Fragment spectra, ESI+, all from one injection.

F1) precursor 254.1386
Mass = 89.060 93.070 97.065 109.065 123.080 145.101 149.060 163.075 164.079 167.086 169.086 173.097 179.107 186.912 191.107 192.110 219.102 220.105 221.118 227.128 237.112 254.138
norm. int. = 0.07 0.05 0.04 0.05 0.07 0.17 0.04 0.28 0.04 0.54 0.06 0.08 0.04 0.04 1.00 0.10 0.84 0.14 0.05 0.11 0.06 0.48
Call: Likely Ibuprofen carboxy acid, CC(Cc1ccc(C(C)C(=O)O)cc1)C(=O)O (C13H16O4, [M+NH4]+). Likely class: Phenylpropanoic acids. Elutes at 208 s.
Annotated peaks: 89.060: C4H9O2+ (*CC(C)C(=O)O); 93.070: C7H9+; 97.065: C6H9O+; 109.065: C7H9O+; 123.080: C8H11O+; 145.101: C11H13+; 149.060: C9H9O2+ (*c1ccc(C(C)C(=O)O)cc1); 163.075: C10H11O2+; 169.086: C9H13O3+; 173.097: C12H13O+; 179.107: C11H15O2+; 191.107: C12H15O2+; 219.102: C13H15O3+; 227.128: C12H19O4+; 237.112: C13H17O4+; 254.138: precursor
Candidates for C13H16O4 [M+NH4]+, with the chance of each: Ibuprofen carboxy acid, CC(Cc1ccc(C(C)C(=O)O)cc1)C(=O)O: 88%; something else: 12%

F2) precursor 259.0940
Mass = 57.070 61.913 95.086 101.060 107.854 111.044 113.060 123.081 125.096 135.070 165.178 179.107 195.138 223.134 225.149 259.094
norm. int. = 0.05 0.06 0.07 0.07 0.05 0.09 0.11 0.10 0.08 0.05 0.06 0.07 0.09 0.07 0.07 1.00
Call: Tentatively Diethyl phenylmalonate, CCOC(=O)C(C(=O)OCC)c1ccccc1 (C13H16O4, [M+Na]+). Elutes at 209 s.
Annotated peaks: 57.070: C4H9+; 95.086: C7H11+; 101.060: C5H9O2+; 111.044: C6H7O2+; 113.060: C6H9O2+; 123.081: C8H11O+; 125.096: C8H13O+; 179.107: C11H15O2+; 259.094: precursor

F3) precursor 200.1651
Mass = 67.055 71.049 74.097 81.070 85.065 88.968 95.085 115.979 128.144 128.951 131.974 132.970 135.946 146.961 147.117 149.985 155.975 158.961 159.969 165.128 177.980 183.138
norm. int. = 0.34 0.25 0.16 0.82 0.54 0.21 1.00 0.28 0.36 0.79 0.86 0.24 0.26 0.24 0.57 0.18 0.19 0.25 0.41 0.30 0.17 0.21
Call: Ion formula probably C11H22NO2+. This scan alone may not settle the call. Elutes at 205 s.
Annotated peaks: 67.055: C5H7+; 71.049: C4H7O+; 81.070: C6H9+; 85.065: C5H9O+; 95.085: C7H11+; 147.117: C11H15+; 165.128: C11H17O+; 183.138: C11H19O2+

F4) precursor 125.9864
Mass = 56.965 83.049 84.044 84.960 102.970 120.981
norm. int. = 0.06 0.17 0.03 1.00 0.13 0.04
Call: Reads as calcium adduct ion (CaC3H4NO2+). Elutes at 199 s.

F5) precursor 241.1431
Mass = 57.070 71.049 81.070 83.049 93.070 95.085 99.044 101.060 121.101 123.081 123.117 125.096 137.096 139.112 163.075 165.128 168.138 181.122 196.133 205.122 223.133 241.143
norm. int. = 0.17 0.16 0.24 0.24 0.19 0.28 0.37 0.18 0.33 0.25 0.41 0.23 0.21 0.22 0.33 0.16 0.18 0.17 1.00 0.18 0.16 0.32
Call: Ion formula probably C13H21O4+. Elutes at 194 s.
Annotated peaks: 57.070: C4H9+; 71.049: C4H7O+; 81.070: C6H9+; 83.049: C5H7O+; 93.070: C7H9+; 95.085: C7H11+; 99.044: C5H7O2+; 101.060: C5H9O2+; 121.101: C9H13+; 123.081: C8H11O+; 123.117: C9H15+; 125.096: C8H13O+; 137.096: C9H13O+; 139.112: C9H15O+; 163.075: C10H11O2+; 165.128: C11H17O+; 181.122: C11H17O2+; 205.122: C13H17O2+; 223.133: C13H19O3+; 241.143: precursor
Candidates for C13H20O4 [M+H]+, with the chance of each: bis(prop-2-enyl) heptanedioate, C=CCOC(=O)CCCCCC(=O)OCC=C: 4%; C#CCOC(=O)CCCCCCCCC(=O)O (in silico): 3%; 9-acetyloxynona-2,7-dienyl acetate, CC(=O)OCC=CCCCC=CCOC(C)=O: 3%; something else: 90%

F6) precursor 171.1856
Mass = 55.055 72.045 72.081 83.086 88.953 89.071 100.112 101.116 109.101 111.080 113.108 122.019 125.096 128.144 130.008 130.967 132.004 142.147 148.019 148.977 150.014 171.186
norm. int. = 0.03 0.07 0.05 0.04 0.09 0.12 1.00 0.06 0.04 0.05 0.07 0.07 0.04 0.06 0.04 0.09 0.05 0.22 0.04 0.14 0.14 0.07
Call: C10H23N2+; most likely C10H22N2 as [M+H]+. No structure assigned. Elutes at 201 s.
Annotated peaks: 72.081: C4H10N+; 83.086: C6H11+; 100.112: C6H14N+; 113.108: C6H13N2+; 128.144: C8H18N+; 171.186: precursor
Candidates for C10H22N2 [M+H]+, with the chance of each: N,N,N',N'-tetraethylethene-1,2-diamine, CCN(C=CN(CC)CC)CC: 17%; something else: 83%

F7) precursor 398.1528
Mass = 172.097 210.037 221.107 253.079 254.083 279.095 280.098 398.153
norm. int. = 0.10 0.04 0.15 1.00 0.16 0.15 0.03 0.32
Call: Likely O=C(O)COCCN1CCN(C2=Nc3ccccc3Sc3ccccc32)CC1 (C21H23N3O3S, [M+H]+). Elutes at 192 s.
Annotated peaks: 172.097: C8H14NO3+; 221.107: C15H13N2+; 253.079: C15H13N2S+; 279.095: C17H15N2S+; 398.153: precursor
Candidates for C21H23N3O3S [M+H]+, with the chance of each: O=C(O)COCCN1CCN(C2=Nc3ccccc3Sc3ccccc32)CC1: 74%; something else: 26%

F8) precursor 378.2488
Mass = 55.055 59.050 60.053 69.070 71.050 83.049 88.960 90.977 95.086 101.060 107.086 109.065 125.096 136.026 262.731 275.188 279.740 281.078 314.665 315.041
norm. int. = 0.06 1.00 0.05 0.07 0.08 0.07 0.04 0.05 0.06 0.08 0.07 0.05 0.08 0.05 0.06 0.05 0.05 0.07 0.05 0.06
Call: C18H36NO7+; most likely C18H32O7 as [M+NH4]+. No structure assigned. Elutes at 208 s.
Annotated peaks: 55.055: C4H7+; 59.050: C3H7O+; 69.070: C5H9+; 71.050: C4H7O+; 83.049: C5H7O+; 95.086: C7H11+; 101.060: C5H9O2+; 107.086: C8H11+; 109.065: C7H9O+; 125.096: C8H13O+

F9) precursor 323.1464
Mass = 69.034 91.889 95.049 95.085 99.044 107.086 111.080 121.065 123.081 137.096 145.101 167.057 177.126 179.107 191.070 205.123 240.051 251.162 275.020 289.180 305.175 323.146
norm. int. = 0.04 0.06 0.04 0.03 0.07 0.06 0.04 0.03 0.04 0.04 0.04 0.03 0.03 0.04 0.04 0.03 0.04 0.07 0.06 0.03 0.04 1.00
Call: Ion formula probably C15H24NaO6+. Elutes at 201 s.
Annotated peaks: 69.034: C4H5O+; 95.049: C6H7O+; 95.085: C7H11+; 99.044: C5H7O2+; 107.086: C8H11+; 111.080: C7H11O+; 121.065: C8H9O+; 123.081: C8H11O+; 137.096: C9H13O+; 145.101: C11H13+; 179.107: C11H15O2+; 205.123: C13H17O2+; 251.162: C13H24NaO3+; 323.146: precursor

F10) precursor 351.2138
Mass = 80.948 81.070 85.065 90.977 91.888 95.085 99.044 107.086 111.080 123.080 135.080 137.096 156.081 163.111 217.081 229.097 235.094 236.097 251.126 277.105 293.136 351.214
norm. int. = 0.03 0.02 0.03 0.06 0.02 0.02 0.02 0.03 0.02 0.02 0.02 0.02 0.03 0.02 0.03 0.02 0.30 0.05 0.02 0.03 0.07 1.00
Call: C18H32NaO5+; most likely C18H32O5 as [M+Na]+. No structure assigned. This scan alone may not settle the call. Elutes at 198 s.
Annotated peaks: 81.070: C6H9+; 85.065: C5H9O+; 95.085: C7H11+; 99.044: C5H7O2+; 107.086: C8H11+; 111.080: C7H11O+; 123.080: C8H11O+; 135.080: C9H11O+; 137.096: C9H13O+; 163.111: C11H15O+; 235.094: C11H16NaO4+; 251.126: C12H20NaO4+; 293.136: C14H22NaO5+; 351.214: precursor

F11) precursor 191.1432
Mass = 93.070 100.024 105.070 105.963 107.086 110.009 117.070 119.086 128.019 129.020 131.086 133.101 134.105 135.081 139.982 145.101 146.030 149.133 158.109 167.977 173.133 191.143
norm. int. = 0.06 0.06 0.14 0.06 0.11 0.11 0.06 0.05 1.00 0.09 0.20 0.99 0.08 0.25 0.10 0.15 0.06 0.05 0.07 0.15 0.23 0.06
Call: Composition C13H19O+; not identified further. Elutes at 212 s.
Annotated peaks: 93.070: C7H9+; 105.070: C8H9+; 107.086: C8H11+; 117.070: C9H9+; 119.086: C9H11+; 131.086: C10H11+; 133.101: C10H13+; 135.081: C9H11O+; 145.101: C11H13+; 149.133: C11H17+; 173.133: C13H17+; 191.143: precursor

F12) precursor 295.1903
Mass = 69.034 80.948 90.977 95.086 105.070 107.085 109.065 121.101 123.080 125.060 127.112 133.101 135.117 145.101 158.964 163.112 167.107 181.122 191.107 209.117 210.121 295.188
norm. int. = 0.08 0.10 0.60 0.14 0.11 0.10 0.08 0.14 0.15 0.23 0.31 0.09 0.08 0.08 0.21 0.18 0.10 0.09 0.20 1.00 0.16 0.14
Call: C17H27O4+; most likely C17H26O4 as [M+H]+. No structure assigned. Elutes at 212 s.
Annotated peaks: 69.034: C4H5O+; 95.086: C7H11+; 105.070: C8H9+; 107.085: C8H11+; 109.065: C7H9O+; 121.101: C9H13+; 123.080: C8H11O+; 125.060: C7H9O2+; 127.112: C8H15O+; 133.101: C10H13+; 135.117: C10H15+; 145.101: C11H13+; 163.112: C11H15O+; 167.107: C10H15O2+; 181.122: C11H17O2+; 191.107: C12H15O2+; 209.117: C12H17O3+; 295.188: precursor

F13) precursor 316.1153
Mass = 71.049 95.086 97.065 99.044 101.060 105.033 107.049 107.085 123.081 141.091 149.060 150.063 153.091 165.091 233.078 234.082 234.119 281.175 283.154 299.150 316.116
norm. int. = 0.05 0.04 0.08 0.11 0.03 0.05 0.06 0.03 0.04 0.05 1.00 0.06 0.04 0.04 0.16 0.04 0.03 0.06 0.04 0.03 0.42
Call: Ion formula probably C15H19NNaO5+. Elutes at 204 s.
Annotated peaks: 71.049: C4H7O+; 97.065: C6H9O+; 99.044: C5H7O2+; 105.033: C7H5O+; 107.049: C7H7O+; 123.081: C8H11O+; 141.091: C8H13O2+; 149.060: C9H9O2+; 165.091: C10H13O2+; 233.078: C11H14NaO4+; 316.116: precursor

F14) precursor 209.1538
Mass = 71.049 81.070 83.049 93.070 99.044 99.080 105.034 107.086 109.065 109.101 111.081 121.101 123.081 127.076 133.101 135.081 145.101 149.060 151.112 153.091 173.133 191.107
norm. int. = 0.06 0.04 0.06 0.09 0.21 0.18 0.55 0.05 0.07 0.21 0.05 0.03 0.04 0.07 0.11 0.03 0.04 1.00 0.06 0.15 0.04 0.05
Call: C13H21O2+; most likely C13H20O2 as [M+H]+. No structure assigned. Elutes at 200 s.
Annotated peaks: 71.049: C4H7O+; 83.049: C5H7O+; 93.070: C7H9+; 99.044: C5H7O2+; 99.080: C6H11O+; 105.034: C7H5O+; 107.086: C8H11+; 109.065: C7H9O+; 109.101: C8H13+; 111.081: C7H11O+; 123.081: C8H11O+; 127.076: C7H11O2+; 133.101: C10H13+; 145.101: C11H13+; 151.112: C10H15O+; 153.091: C9H13O2+

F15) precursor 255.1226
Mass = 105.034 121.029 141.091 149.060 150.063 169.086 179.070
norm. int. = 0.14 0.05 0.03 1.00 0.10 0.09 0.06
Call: Likely 2-[2-(2-hydroxyethoxy)ethoxy]ethyl benzoate, O=C(OCCOCCOCCO)c1ccccc1 (C13H18O5, [M+H]+). Elutes at 200 s.
Annotated peaks: 105.034: C7H5O+ benzoyl; 121.029: C7H5O2+ (*OC(=O)c1ccccc1); 149.060: C9H9O2+ (*CCOC(=O)c1ccccc1); 169.086: C9H13O3+; 179.070: C10H11O3+ (*COCCOC(=O)c1ccccc1)
Candidates for C13H18O5 [M+H]+, with the chance of each: 2-[2-(2-hydroxyethoxy)ethoxy]ethyl benzoate, O=C(OCCOCCOCCO)c1ccccc1: 78%; something else: 22%

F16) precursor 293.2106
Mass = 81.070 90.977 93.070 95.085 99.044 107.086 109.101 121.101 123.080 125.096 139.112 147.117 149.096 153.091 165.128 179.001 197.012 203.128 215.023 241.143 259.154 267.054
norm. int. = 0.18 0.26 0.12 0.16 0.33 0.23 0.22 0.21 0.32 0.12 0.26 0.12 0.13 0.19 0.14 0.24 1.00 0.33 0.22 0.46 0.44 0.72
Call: Composition C18H29O3+; not identified further. Some main peaks are unassigned, so the spectrum may be mixed. Elutes at 194 s.

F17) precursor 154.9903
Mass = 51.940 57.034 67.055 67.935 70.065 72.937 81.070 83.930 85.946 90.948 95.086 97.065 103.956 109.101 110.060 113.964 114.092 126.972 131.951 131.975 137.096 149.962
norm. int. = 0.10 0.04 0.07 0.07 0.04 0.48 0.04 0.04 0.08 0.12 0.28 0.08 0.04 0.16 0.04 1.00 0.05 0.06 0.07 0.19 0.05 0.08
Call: Reads as iron adduct ion (FeC4H7N2O+). Elutes at 209 s.

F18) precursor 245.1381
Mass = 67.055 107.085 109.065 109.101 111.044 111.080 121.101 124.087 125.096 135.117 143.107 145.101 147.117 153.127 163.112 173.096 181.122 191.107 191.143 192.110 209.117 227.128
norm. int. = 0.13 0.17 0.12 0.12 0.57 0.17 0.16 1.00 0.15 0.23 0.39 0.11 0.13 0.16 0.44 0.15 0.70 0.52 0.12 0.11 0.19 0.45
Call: Composition C12H21O5+; not identified further. Elutes at 194 s.
Annotated peaks: 67.055: C5H7+; 107.085: C8H11+; 109.065: C7H9O+; 109.101: C8H13+; 111.044: C6H7O2+; 111.080: C7H11O+; 121.101: C9H13+; 125.096: C8H13O+; 135.117: C10H15+; 143.107: C8H15O2+; 145.101: C11H13+; 147.117: C11H15+; 153.127: C10H17O+; 163.112: C11H15O+; 173.096: C12H13O+; 181.122: C11H17O2+; 191.107: C12H15O2+; 209.117: C12H17O3+; 227.128: C12H19O4+

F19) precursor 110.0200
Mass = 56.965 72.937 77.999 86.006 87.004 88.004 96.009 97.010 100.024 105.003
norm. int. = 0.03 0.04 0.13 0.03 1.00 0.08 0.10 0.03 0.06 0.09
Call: Reads as magnesium adduct ion (MgC2H4N3O+). Elutes at 194 s.

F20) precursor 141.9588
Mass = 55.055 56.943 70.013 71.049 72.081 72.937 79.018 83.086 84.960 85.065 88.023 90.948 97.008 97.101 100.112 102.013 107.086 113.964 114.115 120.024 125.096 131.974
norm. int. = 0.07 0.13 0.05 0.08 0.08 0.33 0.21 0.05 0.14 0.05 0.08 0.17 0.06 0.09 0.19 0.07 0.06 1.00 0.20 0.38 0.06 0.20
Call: Reads as iron adduct ion (FeC3H4NO2+). Elutes at 197 s.

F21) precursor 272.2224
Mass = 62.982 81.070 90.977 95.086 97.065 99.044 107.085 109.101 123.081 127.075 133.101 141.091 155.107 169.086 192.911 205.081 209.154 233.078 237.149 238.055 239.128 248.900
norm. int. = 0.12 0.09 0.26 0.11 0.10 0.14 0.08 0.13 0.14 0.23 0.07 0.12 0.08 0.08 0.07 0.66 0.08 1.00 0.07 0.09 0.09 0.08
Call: Ion formula probably C15H30NO3+. This scan alone may not settle the call. Some main peaks are unassigned, so the spectrum may be mixed. Elutes at 196 s.

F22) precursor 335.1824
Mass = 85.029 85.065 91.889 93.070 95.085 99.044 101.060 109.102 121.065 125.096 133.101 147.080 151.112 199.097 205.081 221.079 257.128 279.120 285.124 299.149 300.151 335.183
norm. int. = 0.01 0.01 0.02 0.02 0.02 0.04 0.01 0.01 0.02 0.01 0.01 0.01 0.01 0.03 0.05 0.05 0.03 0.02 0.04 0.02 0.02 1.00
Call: Ion formula probably C17H28NaO5+. This scan alone may not settle the call. Elutes at 196 s.
Annotated peaks: 85.029: C4H5O2+; 85.065: C5H9O+; 93.070: C7H9+; 95.085: C7H11+; 99.044: C5H7O2+; 101.060: C5H9O2+; 109.102: C8H13+; 121.065: C8H9O+; 125.096: C8H13O+; 133.101: C10H13+; 147.080: C10H11O+; 151.112: C10H15O+; 199.097: C10H15O4+; 221.079: C10H14NaO4+; 279.120: C13H20NaO5+; 335.183: precursor

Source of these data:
Organism or sample type: Homo sapiens
Instrument: Q Exactive
Preparation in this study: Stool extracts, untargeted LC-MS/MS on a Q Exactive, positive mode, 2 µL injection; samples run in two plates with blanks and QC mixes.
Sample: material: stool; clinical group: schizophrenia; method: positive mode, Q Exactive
Data set: Schizophrenia and aging study
